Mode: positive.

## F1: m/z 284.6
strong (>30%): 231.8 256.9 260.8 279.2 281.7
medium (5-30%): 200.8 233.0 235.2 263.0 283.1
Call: Likely inorganic or metal-containing ion. Estimated probability 0.65. Observed at 1.5 min.

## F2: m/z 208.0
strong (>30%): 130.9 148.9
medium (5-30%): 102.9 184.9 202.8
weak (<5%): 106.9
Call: Likely inorganic or metal-containing ion. Estimated probability 0.65. Observed at 2.1 min.

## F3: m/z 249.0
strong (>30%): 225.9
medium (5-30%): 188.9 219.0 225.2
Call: Likely inorganic or metal-containing ion. Estimated probability 0.65. Observed at 1.6 min.

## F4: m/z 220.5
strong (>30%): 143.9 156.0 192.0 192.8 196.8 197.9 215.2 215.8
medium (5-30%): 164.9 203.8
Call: Likely inorganic or metal-containing ion. Estimated probability 0.65. Observed at 1.5 min.

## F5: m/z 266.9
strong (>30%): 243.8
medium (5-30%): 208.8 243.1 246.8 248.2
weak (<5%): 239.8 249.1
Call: Likely inorganic or metal-containing ion. Estimated probability 0.65. Observed at 1.6 min.

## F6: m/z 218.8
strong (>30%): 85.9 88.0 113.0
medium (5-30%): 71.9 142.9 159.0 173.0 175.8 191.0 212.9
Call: Likely inorganic or metal-containing ion. Estimated probability 0.65. Observed at 1.6 min.

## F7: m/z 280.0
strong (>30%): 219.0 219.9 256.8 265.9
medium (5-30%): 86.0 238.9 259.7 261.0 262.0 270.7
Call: Likely inorganic or metal-containing ion. Estimated probability 0.65. Observed at 1.7 min.

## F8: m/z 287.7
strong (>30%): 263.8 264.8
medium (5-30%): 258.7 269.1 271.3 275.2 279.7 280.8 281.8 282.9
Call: Likely inorganic or metal-containing ion. Estimated probability 0.65. Observed at 1.7 min.

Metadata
Sample origin: Hyalidium penicilliforme
MS platform: LTQ Advantage Max spectrometer
Sample: method: LTQ Advantage Max
Project: Cyanobacteria, Hyalidium penicilliforme
